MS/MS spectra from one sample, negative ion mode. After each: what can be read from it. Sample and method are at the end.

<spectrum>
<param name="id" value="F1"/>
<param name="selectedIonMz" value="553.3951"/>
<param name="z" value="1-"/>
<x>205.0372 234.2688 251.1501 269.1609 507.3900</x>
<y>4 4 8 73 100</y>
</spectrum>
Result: Losses from the precursor: CH2O2 to 507.3900. Formula candidates: C28H57O10-, score 0.76; C29H53N4O6-, score 0.13. Assuming C28H57O10-: fragment formulas: 507.3900 C27H55O8-, 269.1609 C11H25O7-, 251.1501 C11H23O6-. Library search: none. Eluted at 166 s. CE 35.

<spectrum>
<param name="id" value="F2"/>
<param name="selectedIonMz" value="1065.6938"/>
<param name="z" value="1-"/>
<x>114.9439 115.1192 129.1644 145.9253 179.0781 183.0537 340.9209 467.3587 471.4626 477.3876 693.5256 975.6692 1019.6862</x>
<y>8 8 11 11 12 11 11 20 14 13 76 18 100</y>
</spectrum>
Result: Losses from the precursor: CH2O2 to 1019.6862. No formula scored well. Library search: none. Eluted at 182 s. CE 35.

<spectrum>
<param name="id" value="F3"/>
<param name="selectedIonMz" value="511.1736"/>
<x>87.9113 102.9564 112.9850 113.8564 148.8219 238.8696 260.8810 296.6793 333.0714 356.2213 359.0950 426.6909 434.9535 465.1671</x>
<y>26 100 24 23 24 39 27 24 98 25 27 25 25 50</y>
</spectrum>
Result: Losses from the precursor: CH2O2 to 465.1671. Formula candidates: C27H31N2O4S2-, score 0.17. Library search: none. The spectrum may be mixed. Eluted at 10 s. CE 35.

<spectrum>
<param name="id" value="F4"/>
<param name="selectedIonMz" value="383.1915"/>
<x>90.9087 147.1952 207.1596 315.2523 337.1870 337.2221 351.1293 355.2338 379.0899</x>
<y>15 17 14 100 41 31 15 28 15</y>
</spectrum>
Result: Losses from the precursor: CH2O2 to 337.1870. No formula scored well. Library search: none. The spectrum may be mixed. Eluted at 108 s. CE 35.

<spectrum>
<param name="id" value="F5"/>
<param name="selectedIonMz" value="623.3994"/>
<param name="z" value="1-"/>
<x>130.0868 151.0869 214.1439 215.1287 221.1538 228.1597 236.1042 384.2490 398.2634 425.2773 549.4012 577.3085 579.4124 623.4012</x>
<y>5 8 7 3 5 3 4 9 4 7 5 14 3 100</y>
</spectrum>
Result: Losses from the precursor: CO2 to 579.4124, C2H2O3 to 549.4012. No formula scored well. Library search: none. Eluted at 102 s. CE 35.

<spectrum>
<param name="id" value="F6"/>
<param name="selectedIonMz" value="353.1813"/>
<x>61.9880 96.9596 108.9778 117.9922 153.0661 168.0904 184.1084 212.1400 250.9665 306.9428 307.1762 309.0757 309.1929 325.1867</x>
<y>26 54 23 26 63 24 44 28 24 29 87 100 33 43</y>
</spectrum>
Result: Losses from the precursor: CO to 325.1867, CO2 to 309.1929, CH2O2 to 307.1762. No formula scored well. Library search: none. The spectrum may be mixed. Eluted at 105 s. CE 35.

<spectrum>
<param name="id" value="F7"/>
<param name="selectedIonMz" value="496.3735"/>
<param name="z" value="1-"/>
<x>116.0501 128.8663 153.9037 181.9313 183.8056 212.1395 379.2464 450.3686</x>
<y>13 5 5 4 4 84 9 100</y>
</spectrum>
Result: Losses from the precursor: CH2O2 to 450.3686. Formula candidates: C27H50N3O5-, score 0.45. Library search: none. Eluted at 177 s. CE 35.

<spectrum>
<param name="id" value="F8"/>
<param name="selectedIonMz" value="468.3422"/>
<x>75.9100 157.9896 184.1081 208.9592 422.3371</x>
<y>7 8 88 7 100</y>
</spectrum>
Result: Losses from the precursor: CH2O2 to 422.3371. Formula candidates: C25H46N3O5-, score 0.68. Assuming C25H46N3O5-: fragment formulas: 422.3371 C24H44N3O3-, 184.1081 C8H14N3O2-. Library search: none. Eluted at 163 s. CE 35.

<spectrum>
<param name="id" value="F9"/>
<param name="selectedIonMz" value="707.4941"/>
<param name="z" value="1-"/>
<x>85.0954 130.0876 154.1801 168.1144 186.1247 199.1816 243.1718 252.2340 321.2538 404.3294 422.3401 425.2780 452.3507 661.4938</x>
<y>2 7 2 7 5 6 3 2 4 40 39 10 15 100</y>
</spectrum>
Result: Formula candidates: C38H67N4O8-, score 0.09. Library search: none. Eluted at 177 s. CE 35.

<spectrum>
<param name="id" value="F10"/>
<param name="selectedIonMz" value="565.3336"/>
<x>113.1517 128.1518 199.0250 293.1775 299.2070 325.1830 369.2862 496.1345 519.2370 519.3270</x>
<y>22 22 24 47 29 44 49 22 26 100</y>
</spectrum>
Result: Losses from the precursor: CH2O2 to 519.3270. Formula candidates: C26H49N2O11-, score 0.13. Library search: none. Eluted at 114 s. CE 35.

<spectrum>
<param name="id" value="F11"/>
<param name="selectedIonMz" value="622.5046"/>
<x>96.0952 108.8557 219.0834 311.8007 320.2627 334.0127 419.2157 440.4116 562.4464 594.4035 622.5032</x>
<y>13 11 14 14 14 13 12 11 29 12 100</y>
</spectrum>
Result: Ion formula probably C37H68NO6-. A better scan would help confirm this. Eluted at 172 s. CE 35.

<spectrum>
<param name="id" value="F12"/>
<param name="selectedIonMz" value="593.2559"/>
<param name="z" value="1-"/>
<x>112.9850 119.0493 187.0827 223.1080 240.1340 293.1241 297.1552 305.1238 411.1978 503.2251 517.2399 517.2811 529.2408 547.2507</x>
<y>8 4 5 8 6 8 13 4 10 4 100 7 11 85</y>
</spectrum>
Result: Losses from the precursor: CH2O2 to 547.2507, CH2O2 + H2O to 529.2408. No formula scored well. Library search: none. Eluted at 97 s. CE 35.

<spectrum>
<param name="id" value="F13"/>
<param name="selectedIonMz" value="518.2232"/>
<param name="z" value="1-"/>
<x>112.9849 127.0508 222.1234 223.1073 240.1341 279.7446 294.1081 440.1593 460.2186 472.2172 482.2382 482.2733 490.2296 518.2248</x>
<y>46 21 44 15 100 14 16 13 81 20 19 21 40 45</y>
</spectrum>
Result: Ion formula probably C24H32N5O8-. (p = 0.69). Eluted at 98 s. CE 35.
Annotated peaks: 127.0508 C5H7N2O2- | 222.1234 C11H16N3O2- | 223.1073 C11H15N2O3- | 240.1341 C11H18N3O3- | 294.1081 C13H16N3O5- | 440.1593 C21H22N5O6- (C3H10O2 lost) | 460.2186 C22H30N5O6- (C2H2O2 lost) | 472.2172 C23H30N5O6- (CH2O2 lost) | 490.2296 C23H32N5O7- (CO lost) | 518.2248 C24H32N5O8- (precursor)

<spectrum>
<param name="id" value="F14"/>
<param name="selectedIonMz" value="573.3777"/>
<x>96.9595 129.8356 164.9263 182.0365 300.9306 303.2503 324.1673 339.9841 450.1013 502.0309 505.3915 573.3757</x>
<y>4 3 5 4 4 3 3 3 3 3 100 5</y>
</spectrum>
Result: Ion formula probably C34H53O7-. This ion alone may not settle the call. (p = 0.69). Eluted at 164 s. CE 35.

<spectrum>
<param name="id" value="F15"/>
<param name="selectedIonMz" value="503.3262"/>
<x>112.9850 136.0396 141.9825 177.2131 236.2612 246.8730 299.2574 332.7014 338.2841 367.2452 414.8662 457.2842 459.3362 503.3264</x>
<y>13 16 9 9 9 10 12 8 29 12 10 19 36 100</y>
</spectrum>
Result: Losses from the precursor: CO2 to 459.3362, C2H6O to 457.2842. No formula scored well. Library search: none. Eluted at 134 s. CE 35.

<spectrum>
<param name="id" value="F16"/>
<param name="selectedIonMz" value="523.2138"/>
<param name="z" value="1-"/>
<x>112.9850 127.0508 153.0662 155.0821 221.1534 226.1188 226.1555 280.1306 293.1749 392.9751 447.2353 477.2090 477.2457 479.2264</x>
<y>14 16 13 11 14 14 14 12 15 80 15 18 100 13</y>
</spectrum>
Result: No formula scored well. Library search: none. The spectrum may be mixed. Eluted at 101 s. CE 35.

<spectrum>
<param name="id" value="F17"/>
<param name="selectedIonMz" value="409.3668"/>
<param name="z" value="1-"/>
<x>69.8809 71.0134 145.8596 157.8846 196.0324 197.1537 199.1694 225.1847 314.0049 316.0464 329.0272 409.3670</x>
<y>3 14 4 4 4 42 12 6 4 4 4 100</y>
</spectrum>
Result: Formula candidates: C26H49O3-, score 0.77. If right, neutral C26H50O3, [M-H]-. Assuming C26H49O3-: peaks explained: 225.1847 C14H25O2-, 199.1694 C12H23O2-, 197.1537 C12H21O2-, 71.0134 C3H3O2-. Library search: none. Eluted at 201 s. CE 35.

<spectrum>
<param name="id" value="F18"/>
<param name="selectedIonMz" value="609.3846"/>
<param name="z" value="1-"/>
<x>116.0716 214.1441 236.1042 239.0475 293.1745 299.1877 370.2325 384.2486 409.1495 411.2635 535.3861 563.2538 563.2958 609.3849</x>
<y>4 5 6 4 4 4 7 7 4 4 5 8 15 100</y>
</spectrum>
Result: Losses from the precursor: C2H2O3 to 535.3861. No formula scored well. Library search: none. Eluted at 102 s. CE 35.

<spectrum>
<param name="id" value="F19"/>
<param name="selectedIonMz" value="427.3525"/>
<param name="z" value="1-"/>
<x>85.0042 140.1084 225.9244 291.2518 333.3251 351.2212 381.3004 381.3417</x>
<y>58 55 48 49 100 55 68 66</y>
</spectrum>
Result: Ion formula probably C24H47N2O4-. A better scan would help confirm this. (p = 0.79). Eluted at 205 s. CE 35.
Annotated peaks: 85.0042 C2HN2O2- | 140.1084 C8H14NO- | 291.2518 C16H35O4- | 333.3251 C22H41N2- (C2H6O4 lost) | 381.3004 C23H41O4- (CH6N2 lost)

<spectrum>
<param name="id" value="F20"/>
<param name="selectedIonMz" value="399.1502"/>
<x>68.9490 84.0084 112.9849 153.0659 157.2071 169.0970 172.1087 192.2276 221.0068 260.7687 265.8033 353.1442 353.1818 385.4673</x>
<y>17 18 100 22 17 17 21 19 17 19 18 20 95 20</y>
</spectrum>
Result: No formula scored well. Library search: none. The spectrum may be mixed. Eluted at 100 s. CE 35.

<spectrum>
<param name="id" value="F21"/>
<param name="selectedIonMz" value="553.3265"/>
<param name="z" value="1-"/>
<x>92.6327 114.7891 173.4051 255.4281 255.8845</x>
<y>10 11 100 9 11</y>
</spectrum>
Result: Ion formula probably C31H50ClO6-. This ion alone may not settle the call. Much of the strong signal is not assigned to this ion. Eluted at 134 s. CE 35.

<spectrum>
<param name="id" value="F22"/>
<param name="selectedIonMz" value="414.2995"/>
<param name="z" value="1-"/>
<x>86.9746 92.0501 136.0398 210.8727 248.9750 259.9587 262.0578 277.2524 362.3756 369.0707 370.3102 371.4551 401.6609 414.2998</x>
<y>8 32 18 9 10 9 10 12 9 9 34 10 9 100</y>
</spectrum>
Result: Ion formula probably C26H40NO3-. (p = 0.57). Eluted at 136 s. CE 35.
Annotated peaks: 92.0501 C6H6N- | 136.0398 C7H6NO2- | 277.2524 C19H33O- | 370.3102 C25H40NO- (CO2 lost) | 414.2998 C26H40NO3- (precursor)

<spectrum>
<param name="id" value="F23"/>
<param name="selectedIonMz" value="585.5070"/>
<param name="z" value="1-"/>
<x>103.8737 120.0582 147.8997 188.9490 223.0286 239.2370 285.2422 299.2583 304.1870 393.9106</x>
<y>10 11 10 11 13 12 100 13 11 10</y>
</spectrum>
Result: Formula candidates: C35H69O6-, score 0.55. Assuming C35H69O6-: fragment formulas: 299.2583 C18H35O3-, 285.2422 C17H33O3-, 239.2370 C16H31O-. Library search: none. Eluted at 128 s. CE 35.

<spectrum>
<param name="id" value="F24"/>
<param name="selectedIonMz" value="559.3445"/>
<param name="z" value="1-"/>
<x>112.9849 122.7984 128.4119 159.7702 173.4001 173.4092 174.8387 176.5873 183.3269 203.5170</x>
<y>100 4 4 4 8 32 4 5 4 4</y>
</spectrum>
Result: Ion formula probably C29H51O10-. This ion alone may not settle the call. Much of the strong signal is not assigned to this ion. Eluted at 94 s. CE 35.

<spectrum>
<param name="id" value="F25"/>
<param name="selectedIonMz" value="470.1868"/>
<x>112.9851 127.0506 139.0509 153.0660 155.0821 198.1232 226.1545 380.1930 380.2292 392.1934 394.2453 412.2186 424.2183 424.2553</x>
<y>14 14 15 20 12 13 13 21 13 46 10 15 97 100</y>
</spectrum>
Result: Reads as metal adduct ion. (p = 0.51). Eluted at 103 s. CE 35.

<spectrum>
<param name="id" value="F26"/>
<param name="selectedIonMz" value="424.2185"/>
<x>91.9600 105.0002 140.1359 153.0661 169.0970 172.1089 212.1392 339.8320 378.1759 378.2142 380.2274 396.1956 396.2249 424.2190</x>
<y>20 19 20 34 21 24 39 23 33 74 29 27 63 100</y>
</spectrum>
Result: Losses from the precursor: CO to 396.2249, CO2 to 380.2274, CH2O2 to 378.2142, C2H6O to 378.1759. No formula scored well. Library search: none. Eluted at 105 s. CE 35.

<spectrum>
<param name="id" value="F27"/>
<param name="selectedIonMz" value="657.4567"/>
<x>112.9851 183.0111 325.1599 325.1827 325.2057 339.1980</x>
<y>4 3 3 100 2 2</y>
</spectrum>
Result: Ion formula probably C36H65O10-. This ion alone may not settle the call. (p = 0.54). Eluted at 116 s. CE 35.

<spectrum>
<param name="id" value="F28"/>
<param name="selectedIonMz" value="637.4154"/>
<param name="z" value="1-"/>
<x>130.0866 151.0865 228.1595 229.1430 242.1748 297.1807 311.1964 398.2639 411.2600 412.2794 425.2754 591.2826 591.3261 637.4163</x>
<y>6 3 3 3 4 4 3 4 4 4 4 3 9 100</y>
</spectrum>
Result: No formula scored well. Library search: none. Eluted at 102 s. CE 35.

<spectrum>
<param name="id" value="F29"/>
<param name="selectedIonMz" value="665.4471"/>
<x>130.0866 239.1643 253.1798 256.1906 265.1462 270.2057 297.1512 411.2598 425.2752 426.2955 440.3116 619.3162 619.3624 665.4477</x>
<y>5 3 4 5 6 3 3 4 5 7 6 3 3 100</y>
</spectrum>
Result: No formula scored well. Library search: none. The spectrum may be mixed. Eluted at 104 s. CE 35.

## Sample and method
Organism or sample type: Homo sapiens
Acquired on: Obitrap ID-X Tribrid
This injection: clinical group: deceased body donor; decomposition stage: Skeletonised; method: HILIC, negative ESI, metabolomics; material: tibial bone; time: 834 days post-mortem
Project: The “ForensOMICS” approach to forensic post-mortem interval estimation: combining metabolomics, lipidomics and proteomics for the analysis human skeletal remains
